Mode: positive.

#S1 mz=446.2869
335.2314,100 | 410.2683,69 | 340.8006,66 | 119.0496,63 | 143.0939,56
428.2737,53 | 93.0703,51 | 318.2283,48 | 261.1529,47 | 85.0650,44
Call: Precursor loses H2O to 428.2737. Low-mass fragments fit 93.0703 C7H9+.

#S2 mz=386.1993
105.0701,100 C8H9+ | 160.0586,47 | 142.0517,34 | 322.1815,32 C18H28NO2S+ | 95.0851,27 C7H11+
69.0700,26 C5H9+ | 116.0699,25 C5H10NO2+ | 159.0782,24 | 114.0529,23 | 308.1604,22 C17H24O5+•
Call: Tentative composition C19H32NO5S+. The call may need more than this one scan.

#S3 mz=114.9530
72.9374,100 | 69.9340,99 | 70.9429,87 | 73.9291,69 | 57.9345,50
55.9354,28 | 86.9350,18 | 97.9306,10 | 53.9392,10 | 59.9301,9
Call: Reads as inorganic or metal-containing ion.

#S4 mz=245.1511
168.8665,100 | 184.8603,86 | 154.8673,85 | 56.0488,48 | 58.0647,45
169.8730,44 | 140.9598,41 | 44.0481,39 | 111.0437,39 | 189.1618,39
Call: Low-mass fragments fit 58.0647 C3H8N+, 56.0488 C3H6N+.

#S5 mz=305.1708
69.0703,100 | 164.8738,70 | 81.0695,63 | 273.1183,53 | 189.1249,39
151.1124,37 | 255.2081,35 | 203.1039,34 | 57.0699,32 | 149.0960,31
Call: Low-mass fragments fit 151.1124 C10H15O+, 81.0695 C6H9+, 69.0703 C5H9+, 57.0699 C4H9+.

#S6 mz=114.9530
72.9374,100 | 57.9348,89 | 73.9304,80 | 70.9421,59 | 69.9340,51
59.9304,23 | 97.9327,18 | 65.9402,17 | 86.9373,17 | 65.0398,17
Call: Reads as inorganic or metal-containing ion.

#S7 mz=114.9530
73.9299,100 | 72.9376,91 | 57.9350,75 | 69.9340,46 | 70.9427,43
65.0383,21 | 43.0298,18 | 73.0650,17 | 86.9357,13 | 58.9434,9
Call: Reads as inorganic or metal-containing ion.

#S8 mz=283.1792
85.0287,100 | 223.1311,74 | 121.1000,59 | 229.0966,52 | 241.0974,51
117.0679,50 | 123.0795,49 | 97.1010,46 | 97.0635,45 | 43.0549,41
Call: Low-mass fragments fit 97.1010 C7H13+, 43.0549 C3H7+.

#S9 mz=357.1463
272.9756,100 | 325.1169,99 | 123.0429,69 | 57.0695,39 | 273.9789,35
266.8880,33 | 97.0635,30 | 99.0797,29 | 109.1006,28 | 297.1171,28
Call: Low-mass fragments fit 109.1006 C8H13+, 57.0695 C4H9+.

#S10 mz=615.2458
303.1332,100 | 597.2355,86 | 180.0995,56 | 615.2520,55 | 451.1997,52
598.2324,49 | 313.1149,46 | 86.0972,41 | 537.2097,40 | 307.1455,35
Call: Precursor loses H2O to 597.2355. Low-mass fragments fit 86.0972 C5H12N+. Often a marker: 86.0972 (leucine or isoleucine immonium); isomers are possible.

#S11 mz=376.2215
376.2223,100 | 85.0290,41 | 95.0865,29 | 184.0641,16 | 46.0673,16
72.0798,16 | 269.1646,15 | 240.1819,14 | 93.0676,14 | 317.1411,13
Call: Low-mass fragments fit 95.0865 C7H11+, 85.0290 C4H5O2+, 72.0798 C4H10N+.

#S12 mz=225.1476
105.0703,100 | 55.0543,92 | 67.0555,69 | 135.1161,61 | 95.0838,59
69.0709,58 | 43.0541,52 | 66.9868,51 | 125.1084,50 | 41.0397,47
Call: Low-mass fragments fit 135.1161 C10H15+, 105.0703 C8H9+, 69.0709 C5H9+, 55.0543 C4H7+, 43.0541 C3H7+, 41.0397 C3H5+.

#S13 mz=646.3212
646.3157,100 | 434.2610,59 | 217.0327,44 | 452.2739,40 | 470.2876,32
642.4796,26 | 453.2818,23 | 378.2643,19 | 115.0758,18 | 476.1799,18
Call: Precursor loses C6H8O6 to 470.2876. Low-mass fragments fit 115.0758 C6H11O2+.

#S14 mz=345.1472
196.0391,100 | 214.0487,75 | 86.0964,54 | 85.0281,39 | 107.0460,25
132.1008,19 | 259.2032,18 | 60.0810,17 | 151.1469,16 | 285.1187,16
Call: Low-mass fragments fit 86.0964 C5H12N+, 85.0281 C4H5O2+, 60.0810 C3H10N+. Often a marker: 86.0964 (leucine or isoleucine immonium), 85.0281 (the acylcarnitine marker); isomers are possible.

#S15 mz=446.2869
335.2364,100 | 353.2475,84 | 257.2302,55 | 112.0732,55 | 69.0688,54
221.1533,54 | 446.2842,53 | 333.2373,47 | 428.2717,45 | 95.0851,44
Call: Low-mass fragments fit 95.0851 C7H11+, 69.0688 C5H9+.

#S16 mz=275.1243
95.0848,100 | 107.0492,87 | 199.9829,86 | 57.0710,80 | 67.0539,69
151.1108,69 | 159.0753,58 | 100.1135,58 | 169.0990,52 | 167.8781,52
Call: Low-mass fragments fit 67.0539 C5H7+, 57.0710 C4H9+.

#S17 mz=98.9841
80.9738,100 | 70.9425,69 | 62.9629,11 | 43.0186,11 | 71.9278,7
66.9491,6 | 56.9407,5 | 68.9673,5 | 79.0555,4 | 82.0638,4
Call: Reads as inorganic or metal-containing ion.

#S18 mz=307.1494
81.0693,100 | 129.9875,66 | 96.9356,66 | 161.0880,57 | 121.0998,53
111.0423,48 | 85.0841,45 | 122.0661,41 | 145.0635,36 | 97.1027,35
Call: Low-mass fragments fit 81.0693 C6H9+.

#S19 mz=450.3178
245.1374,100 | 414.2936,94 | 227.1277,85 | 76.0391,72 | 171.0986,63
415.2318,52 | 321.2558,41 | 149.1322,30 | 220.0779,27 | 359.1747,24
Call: Precursor loses 2 H2O to 414.2936. Low-mass fragments fit 149.1322 C11H17+, 76.0391 C2H6NO2+.

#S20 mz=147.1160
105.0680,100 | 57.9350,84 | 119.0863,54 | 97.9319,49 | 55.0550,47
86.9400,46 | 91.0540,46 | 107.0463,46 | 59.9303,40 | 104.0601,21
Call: Tentative composition C11H15+. The call may need more than this one scan. Much of the strong signal is not assigned to this ion.

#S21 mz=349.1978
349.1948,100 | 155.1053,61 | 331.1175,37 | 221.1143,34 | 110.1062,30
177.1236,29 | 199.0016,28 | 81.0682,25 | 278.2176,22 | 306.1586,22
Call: Unknown.

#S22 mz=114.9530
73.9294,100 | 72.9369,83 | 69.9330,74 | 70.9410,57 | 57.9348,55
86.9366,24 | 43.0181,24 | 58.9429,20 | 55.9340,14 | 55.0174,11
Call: Reads as inorganic or metal-containing ion.

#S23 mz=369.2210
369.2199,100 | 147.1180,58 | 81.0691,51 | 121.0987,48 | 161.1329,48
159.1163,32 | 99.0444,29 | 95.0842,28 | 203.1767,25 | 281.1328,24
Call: Low-mass fragments fit 161.1329 C12H17+, 159.1163 C12H15+, 99.0444 C5H7O2+.

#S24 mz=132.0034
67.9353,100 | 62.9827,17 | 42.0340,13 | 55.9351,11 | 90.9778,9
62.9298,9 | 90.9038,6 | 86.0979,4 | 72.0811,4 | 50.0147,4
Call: Reads as inorganic or metal-containing ion.

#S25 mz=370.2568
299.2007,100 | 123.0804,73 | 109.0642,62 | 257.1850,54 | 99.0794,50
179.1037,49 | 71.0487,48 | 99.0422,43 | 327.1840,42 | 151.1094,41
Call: No annotation.

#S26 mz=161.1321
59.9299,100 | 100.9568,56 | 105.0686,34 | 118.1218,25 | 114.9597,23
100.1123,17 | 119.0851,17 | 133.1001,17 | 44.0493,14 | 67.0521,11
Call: Tentative composition C12H17+. Another ion of the same compound would help confirm this. Much of the strong signal is not assigned to this ion.

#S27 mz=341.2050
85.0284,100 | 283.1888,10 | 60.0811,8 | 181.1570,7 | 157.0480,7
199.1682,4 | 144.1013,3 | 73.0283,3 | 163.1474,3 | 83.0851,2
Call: Low-mass fragments fit 85.0284 C4H5O2+, 60.0811 C3H10N+. Often a marker: 85.0284 (the acylcarnitine marker); isomers are possible. Candidate ion formulas, none certain: C17H29N2O5+ 0.11.

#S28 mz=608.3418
414.2975,100 | 432.3084,31 C26H42NO4+ | 86.0975,19 C5H12N+ | 229.1918,14 | 360.1178,14 C19H20O7+•
415.3013,13 | 122.1028,13 | 294.2004,13 | 291.0241,13 | 148.0772,11
Call: Tentative composition C32H50NO10+.
Ranked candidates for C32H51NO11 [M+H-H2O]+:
- Glycochenodeoxycholic acid 3-glucuronide, CC(CCC(=O)NCC(=O)O)C1CCC2C3C(O)CC4CC(OC5OC(C(=O)O)C(O)C(O)C5O)CCC4(C)C3CCC12C (20%)
- none of these (80%)

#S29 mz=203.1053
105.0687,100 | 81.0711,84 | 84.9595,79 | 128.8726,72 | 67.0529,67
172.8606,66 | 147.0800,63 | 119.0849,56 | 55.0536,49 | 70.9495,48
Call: Low-mass fragments fit 119.0849 C9H11+, 55.0536 C4H7+.

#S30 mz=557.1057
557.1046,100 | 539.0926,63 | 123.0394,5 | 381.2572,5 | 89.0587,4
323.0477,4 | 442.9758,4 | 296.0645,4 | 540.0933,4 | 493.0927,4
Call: Precursor loses H2O to 539.0926. Low-mass fragments fit 89.0587 C4H9O2+. Candidate ion formulas, none certain: C22H25N2O13S+ 0.20.

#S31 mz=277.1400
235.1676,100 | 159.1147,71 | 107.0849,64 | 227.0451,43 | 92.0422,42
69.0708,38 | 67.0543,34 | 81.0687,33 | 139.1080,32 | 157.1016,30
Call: Low-mass fragments fit 107.0849 C8H11+, 69.0708 C5H9+, 67.0543 C5H7+.

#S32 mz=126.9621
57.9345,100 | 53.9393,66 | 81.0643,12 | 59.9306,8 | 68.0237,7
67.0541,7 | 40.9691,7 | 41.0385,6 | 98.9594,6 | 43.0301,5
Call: Reads as inorganic or metal-containing ion.

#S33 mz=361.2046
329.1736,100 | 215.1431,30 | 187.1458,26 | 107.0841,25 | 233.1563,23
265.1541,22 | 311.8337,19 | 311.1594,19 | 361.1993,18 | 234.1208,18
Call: No annotation.

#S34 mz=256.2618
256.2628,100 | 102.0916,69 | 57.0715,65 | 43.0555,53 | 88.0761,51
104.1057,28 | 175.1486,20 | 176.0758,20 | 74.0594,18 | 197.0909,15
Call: Tentative composition C16H34NO+.

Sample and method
Species: Homo sapiens
Instrument: 6545 Q-TOF LC/MS
Project: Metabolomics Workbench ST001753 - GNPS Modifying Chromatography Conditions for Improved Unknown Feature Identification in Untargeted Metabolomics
